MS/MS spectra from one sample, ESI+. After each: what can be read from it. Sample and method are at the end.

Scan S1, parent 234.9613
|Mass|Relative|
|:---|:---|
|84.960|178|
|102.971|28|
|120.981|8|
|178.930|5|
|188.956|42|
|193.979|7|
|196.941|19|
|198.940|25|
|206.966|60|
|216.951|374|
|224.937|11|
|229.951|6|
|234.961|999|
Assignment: Reads as inorganic or metal-containing ion. Confidence 0.80. RT = 0.7 min

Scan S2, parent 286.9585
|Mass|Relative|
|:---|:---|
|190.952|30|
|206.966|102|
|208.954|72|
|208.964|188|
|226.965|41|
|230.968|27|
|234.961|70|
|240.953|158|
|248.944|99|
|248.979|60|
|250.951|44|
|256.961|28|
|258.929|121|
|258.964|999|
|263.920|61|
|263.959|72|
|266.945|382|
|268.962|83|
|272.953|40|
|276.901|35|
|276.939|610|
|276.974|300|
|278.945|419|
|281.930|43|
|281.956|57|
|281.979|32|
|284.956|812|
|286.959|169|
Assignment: Reads as inorganic or metal-containing ion. Confidence 0.80. RT = 0.7 min

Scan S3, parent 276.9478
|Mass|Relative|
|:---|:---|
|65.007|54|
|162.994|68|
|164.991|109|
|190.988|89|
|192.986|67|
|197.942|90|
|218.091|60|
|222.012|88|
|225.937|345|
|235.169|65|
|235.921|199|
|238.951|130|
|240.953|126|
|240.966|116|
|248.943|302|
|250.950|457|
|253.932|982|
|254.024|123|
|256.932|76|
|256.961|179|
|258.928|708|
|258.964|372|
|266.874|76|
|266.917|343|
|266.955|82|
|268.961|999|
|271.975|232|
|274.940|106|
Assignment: Reads as inorganic or metal-containing ion. Confidence 0.80. RT = 0.7 min

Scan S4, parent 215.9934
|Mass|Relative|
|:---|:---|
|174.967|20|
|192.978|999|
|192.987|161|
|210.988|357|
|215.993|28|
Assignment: Reads as inorganic or metal-containing ion. Confidence 0.80. RT = 0.7 min

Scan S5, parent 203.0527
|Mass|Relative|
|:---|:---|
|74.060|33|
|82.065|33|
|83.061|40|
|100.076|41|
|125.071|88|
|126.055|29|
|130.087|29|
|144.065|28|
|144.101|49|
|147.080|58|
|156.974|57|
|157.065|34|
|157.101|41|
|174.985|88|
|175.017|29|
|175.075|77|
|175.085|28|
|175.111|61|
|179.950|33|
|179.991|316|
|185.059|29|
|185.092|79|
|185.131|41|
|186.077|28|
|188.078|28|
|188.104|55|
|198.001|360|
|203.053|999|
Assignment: Low-mass fragments fit 83.061 C4H7N2+, 82.065 C5H8N+. RT = 0.8 min

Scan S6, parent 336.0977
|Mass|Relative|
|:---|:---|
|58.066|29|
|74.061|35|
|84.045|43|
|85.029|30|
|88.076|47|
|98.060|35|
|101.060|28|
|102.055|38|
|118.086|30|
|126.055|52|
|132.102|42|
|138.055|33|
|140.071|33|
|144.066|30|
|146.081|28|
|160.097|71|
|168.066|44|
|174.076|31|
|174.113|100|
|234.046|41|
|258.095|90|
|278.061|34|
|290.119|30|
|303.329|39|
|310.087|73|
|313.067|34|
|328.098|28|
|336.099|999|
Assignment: Low-mass fragments fit 174.113 C8H16NO3+, 168.066 C8H10NO3+, 160.097 C7H14NO3+, 146.081 C6H12NO3+, 144.066 C6H10NO3+, 140.071 C7H10NO2+, 138.055 C7H8NO2+, 132.102 C6H14NO2+, 126.055 C6H8NO2+, 118.086 C5H12NO2+, 102.055 C4H8NO2+, 101.060 C5H9O2+, 98.060 C5H8NO+, 88.076 C4H10NO+, 85.029 C4H5O2+, 84.045 C4H6NO+, 74.061 C3H8NO+. RT = 0.8 min

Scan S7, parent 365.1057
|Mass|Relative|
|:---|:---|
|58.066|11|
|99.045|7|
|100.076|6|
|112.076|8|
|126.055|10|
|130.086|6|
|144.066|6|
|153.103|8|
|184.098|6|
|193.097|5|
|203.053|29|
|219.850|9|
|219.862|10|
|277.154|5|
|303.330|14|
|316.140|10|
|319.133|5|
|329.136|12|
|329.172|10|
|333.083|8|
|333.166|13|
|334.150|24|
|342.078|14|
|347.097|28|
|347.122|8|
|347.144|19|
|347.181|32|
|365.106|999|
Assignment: Best ion formula, uncertain: C12H22NaO11+. RT = 0.8 min

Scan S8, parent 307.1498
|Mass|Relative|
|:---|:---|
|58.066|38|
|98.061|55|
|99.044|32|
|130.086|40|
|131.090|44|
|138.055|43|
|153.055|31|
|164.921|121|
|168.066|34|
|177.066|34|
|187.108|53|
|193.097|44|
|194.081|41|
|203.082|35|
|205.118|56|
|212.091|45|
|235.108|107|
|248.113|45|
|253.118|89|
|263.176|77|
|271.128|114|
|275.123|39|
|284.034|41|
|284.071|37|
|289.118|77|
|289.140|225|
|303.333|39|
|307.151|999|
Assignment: Best ion formula, uncertain: C12H23N2O7+. Confidence 0.81. RT = 0.8 min.
Annotated peaks: 307.151 C12H23N2O7+ precursor; 289.140 C12H21N2O6+ loss of H2O; 253.118 C12H17N2O4+ loss of 3 H2O; 248.113 C10H18NO6+ loss of C2H5NO; 235.108 C12H15N2O3+ loss of H8O4; 205.118 C8H17N2O4+ loss of C4H6O3; 203.082 C11H11N2O2+ loss of CH12O5; 194.081 C10H12NO3+ loss of C2H11NO4; 193.097 C10H13N2O2+ loss of C2H10O5; 187.108 C8H15N2O3+ loss of C4H8O4; 177.066 C9H9N2O2+ loss of C3H14O5; 168.066 C8H10NO3+ loss of C4H13NO4; 153.055 C8H9O3+ loss of C4H14N2O4; 138.055 C7H8NO2+ loss of C5H15NO5; 130.086 C6H12NO2+ loss of C6H11NO5; 99.044 C5H7O2+; 98.061 C5H8NO+; 58.066 C3H8N+

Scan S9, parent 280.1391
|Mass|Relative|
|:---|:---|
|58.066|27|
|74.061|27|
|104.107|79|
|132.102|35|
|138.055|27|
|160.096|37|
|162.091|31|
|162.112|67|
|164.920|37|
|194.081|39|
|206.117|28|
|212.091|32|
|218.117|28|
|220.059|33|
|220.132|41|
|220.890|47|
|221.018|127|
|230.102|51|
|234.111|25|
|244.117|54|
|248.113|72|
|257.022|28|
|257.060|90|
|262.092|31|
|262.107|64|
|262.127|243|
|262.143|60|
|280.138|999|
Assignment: Composition C11H22NO7+; not identified further. This scan alone may not settle the call. RT = 0.8 min

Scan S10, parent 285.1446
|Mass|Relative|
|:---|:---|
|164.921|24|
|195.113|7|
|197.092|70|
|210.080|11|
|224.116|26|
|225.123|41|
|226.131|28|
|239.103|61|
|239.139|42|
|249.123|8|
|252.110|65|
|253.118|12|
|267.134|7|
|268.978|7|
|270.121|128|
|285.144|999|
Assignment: Likely Palythene, CC=CNC1=C(OC)C(=NCC(=O)O)CC(O)(CO)C1 (C13H20N2O5, [M+H]+). Likely class: Carboxylic acids and derivatives. Confidence 0.76. RT = 0.9 min.
Possible structures for C13H20N2O5 [M+H]+ (probability): Palythene, CC=CNC1=C(OC)C(=NCC(=O)O)CC(O)(CO)C1 (0.76); other (0.24)
Annotated peaks: 285.144 C13H21N2O5+ precursor; 270.121 C12H18N2O5+•; 267.134 C13H19N2O4+ loss of H2O; 252.110 C12H16N2O4+•; 239.139 C12H19N2O3+ loss of CH2O2; 239.103 C11H15N2O4+ loss of C2H6O; 226.131 C11H18N2O3+•; 225.123 C11H17N2O3+ (*N=C1CC(O)(CO)CC(NC=CC)=C1OC); 224.116 C11H16N2O3+•; 197.092 C9H13N2O3+ loss of C4H8O2; 195.113 C10H15N2O2+ loss of C3H6O3

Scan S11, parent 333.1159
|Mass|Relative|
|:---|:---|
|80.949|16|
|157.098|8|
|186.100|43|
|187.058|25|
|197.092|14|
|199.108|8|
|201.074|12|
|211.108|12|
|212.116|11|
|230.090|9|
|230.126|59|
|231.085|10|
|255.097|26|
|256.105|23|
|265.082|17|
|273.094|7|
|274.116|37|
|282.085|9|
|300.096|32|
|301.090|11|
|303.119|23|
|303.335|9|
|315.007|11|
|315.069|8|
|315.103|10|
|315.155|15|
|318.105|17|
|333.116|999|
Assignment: Neutral losses: CH4O to 301.090, C5H8O4 to 201.074, C6H10O4 to 187.058. Low-mass fragments fit 157.098 C7H13N2O2+. RT = 0.9 min

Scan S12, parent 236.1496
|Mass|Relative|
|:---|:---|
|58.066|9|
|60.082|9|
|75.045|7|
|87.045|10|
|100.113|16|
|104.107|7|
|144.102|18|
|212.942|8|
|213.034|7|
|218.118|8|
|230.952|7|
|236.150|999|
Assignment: Best ion formula, uncertain: C10H22NO5+. This spectrum alone may not be enough to confirm it. Confidence 0.71. RT = 0.9 min.
Possible structures for C10H21NO5 [M]+ (probability): C[N+](C)(C)C(CCOCC(O)CO)C(=O)[O-] (0.30); other (0.70)
Annotated peaks: 236.150 C10H22NO5+ precursor; 144.102 C7H14NO2+ loss of C3H8O3; 104.107 C5H14NO+ loss of C5H8O4; 100.113 C6H14N+ loss of C4H8O5; 87.045 C4H7O2+ loss of C6H15NO3; 75.045 C3H7O2+ loss of C7H15NO3; 60.082 C3H10N+ loss of C7H12O5; 58.066 C3H8N+ loss of C7H14O5

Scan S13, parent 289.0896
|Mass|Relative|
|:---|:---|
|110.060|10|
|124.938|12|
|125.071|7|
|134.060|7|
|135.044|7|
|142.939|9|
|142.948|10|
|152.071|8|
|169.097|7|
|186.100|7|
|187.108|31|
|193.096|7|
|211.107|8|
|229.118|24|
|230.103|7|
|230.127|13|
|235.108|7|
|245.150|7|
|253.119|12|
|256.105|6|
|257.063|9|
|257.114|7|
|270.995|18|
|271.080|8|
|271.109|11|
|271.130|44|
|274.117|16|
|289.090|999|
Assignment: Neutral losses: H2O to 271.080, CH4O to 257.063. Low-mass fragments fit 152.071 C8H10NO2+, 125.071 C6H9N2O+, 110.060 C6H8NO+. RT = 0.9 min

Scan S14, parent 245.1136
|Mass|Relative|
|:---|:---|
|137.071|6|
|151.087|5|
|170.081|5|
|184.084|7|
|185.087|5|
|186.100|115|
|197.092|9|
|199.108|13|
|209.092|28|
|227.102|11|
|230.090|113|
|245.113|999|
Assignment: Likely Palythine, COC1=C(NCC(=O)O)CC(O)(CO)CC1=N (C10H16N2O5, [M+H]+). Likely class: Carboxylic acids and derivatives. Confidence 0.79. RT = 0.9 min.
Possible structures for C10H16N2O5 [M+H]+ (probability): Palythine, COC1=C(NCC(=O)O)CC(O)(CO)CC1=N (0.79); other (0.21)
Annotated peaks: 245.113 C10H17N2O5+ precursor; 230.090 C9H14N2O5+•; 227.102 C10H15N2O4+ loss of H2O; 209.092 C10H13N2O3+ loss of 2 H2O; 199.108 C9H15N2O3+ loss of CH2O2; 197.092 C9H13N2O3+ loss of CH4O2; 170.081 C8H12NO3+ (*C1=C(OC)C(=N)CC(O)(CO)C1); 151.087 C8H11N2O+ loss of C2H6O4; 137.071 C7H9N2O+ loss of C3H8O4

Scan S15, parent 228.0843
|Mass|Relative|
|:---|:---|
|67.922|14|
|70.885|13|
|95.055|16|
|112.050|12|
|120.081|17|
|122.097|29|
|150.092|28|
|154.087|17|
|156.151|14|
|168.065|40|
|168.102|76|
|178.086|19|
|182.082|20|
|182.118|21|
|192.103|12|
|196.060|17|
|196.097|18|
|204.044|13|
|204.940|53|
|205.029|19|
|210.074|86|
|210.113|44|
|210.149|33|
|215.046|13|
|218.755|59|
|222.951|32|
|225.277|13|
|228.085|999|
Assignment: Best ion formula, uncertain: C8H15NNaO5+. This spectrum alone may not be enough to confirm it. RT = 0.9 min

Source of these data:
Listed for the study as a whole: Synechococcus, environmental samples
MS platform: Orbitrap QExactive HF
Preparation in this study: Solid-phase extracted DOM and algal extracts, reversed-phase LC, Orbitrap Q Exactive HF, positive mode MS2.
Material: mixture of algal extract and marine DOM
Data set: DOM Interlab-LCMS 2021 - lab15
